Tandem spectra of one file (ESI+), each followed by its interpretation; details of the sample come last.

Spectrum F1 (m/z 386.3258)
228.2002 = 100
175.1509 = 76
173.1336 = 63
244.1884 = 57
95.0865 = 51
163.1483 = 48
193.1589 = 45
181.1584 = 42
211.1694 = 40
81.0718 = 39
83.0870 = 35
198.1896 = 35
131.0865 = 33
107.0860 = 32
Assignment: Best ion formula, uncertain: C22H44NO4+. This scan alone may not settle the call. Eluted at 203 s.

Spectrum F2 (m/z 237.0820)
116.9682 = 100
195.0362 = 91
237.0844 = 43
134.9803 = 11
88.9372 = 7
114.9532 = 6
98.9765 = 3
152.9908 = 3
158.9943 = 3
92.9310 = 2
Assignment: Reads as calcium adduct ion (CaC8H21O3S+). Eluted at 209 s.

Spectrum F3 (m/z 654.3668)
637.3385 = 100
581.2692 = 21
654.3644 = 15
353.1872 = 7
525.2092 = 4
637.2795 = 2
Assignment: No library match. Tentative formulas, best first: C34H56NO9S+ 0.13. Eluted at 210 s.

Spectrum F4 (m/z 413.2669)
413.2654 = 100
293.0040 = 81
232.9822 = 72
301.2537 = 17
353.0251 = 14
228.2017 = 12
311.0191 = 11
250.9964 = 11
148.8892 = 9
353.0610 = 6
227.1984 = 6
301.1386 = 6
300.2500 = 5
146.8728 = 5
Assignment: Best ion formula, uncertain: C24H38NaO4+. Much of the strong signal is not assigned to this ion. Eluted at 214 s.

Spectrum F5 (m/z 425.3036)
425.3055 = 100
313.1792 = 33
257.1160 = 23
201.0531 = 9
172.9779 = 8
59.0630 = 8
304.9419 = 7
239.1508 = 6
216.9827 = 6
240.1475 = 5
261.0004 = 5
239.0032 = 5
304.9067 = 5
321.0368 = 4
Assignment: Best ion formula, uncertain: C28H41O3+. The call may need more than this one scan. Eluted at 219 s.

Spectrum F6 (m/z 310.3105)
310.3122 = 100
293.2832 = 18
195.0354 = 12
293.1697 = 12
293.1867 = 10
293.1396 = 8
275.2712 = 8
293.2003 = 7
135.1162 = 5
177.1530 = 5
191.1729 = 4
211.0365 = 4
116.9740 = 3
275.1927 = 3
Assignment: Best ion formula, uncertain: C20H40NO+. Eluted at 222 s.

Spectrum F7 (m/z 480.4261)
463.4033 = 100 "C26H55O6+"
480.4308 = 71 "C26H58NO6+ precursor"
286.3179 = 14
207.0315 = 14
297.0808 = 12
281.0523 = 9
223.0620 = 7
89.0609 = 7
133.0893 = 7
313.3048 = 7
239.1487 = 6 "C10H23O6+"
445.3669 = 6
71.0843 = 5
83.0848 = 4 "C6H11+"
Assignment: [M+NH4]+ of C26H54O6; a weak lead is 2-[2-[2-[2-(2-hexadecoxyethoxy)ethoxy]ethoxy]ethoxy]ethanol, CCCCCCCCCCCCCCCCOCCOCCOCCOCCOCCO or something close to it. Eluted at 222 s.
Ranked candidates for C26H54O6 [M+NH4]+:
  2-[2-[2-[2-(2-hexadecoxyethoxy)ethoxy]ethoxy]ethoxy]ethanol, CCCCCCCCCCCCCCCCOCCOCCOCCOCCOCCO (0.54)
  other (0.46)

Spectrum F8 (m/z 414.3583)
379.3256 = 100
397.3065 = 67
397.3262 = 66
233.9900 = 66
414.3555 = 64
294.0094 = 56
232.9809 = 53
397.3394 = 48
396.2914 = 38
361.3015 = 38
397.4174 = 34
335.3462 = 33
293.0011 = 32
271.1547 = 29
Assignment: Best ion formula, uncertain: C24H48NO4+. Eluted at 225 s.

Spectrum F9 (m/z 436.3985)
419.3739 = 100 "C24H51O5+"
436.3922 = 39
149.0237 = 19
315.9945 = 19
133.0852 = 12
195.0363 = 10
419.3088 = 10
195.1247 = 9
242.2871 = 7
401.3566 = 6
376.0067 = 6
256.9648 = 5
401.3179 = 5
89.0613 = 5
Assignment: C24H54NO5+; most likely C24H50O5 as [M+NH4]+. No structure assigned. This scan alone may not settle the call. Eluted at 228 s.
Ranked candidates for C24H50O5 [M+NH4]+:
  2-[2-[2-(2-hexadecoxyethoxy)ethoxy]ethoxy]ethanol, CCCCCCCCCCCCCCCCOCCOCCOCCOCCO (0.42)
  other (0.58)

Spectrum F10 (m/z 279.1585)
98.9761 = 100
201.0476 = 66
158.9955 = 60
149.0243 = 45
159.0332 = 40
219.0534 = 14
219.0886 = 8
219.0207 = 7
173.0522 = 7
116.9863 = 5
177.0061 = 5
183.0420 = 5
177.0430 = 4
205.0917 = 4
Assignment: Reads as calcium adduct ion (CaC10H27N2O4+). Eluted at 229 s.

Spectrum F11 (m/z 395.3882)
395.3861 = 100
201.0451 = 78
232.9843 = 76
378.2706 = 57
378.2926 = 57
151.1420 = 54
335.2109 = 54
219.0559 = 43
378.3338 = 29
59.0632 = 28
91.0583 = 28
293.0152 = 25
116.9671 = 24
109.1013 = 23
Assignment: Best ion formula, uncertain: C26H51O2+. This scan alone may not settle the call. Eluted at 230 s.

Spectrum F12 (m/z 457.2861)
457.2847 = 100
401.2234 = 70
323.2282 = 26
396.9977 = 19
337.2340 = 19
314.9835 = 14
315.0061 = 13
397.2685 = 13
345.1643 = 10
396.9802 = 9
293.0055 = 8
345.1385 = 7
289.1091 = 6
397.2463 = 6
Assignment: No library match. No confident formula. Neutral losses: C4H8 to 401.2234, C2H4O2 to 397.2685. Eluted at 230 s.

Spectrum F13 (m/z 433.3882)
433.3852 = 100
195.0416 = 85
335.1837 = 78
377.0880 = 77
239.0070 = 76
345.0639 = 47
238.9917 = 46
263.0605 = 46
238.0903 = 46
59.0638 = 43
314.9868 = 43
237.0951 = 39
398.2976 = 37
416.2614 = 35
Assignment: Best ion formula, uncertain: C25H53O5+. Another ion of the same compound would help confirm this. Much of the strong signal is not assigned to this ion. Eluted at 233 s.

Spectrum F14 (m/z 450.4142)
347.3153 = 100 "C20H43O4+"
450.4150 = 49 "C25H56NO5+ precursor"
433.3868 = 37 "C25H53O5+"
151.0948 = 21
415.3597 = 15
59.0625 = 14
89.0594 = 10
133.0868 = 8
433.1495 = 8
341.0520 = 6
433.2155 = 5
227.1286 = 4
57.0736 = 3
195.0395 = 3
Assignment: C25H56NO5+; most likely C25H52O5 as [M+NH4]+. No structure assigned. Eluted at 233 s.

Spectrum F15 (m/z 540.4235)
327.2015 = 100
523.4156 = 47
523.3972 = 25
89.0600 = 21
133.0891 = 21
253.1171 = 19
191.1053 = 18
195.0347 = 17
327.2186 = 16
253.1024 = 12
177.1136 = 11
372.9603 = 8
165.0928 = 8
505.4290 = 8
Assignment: Best ion formula, uncertain: C31H58NO6+. The call may need more than this one scan. Eluted at 235 s.

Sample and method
Source: Homo sapiens
Time: baseline before first ECT
Treatment: electroconvulsive therapy
Method: QTOF positive mode
Material: blood plasma
Clinical group: treatment-resistant depression
Project: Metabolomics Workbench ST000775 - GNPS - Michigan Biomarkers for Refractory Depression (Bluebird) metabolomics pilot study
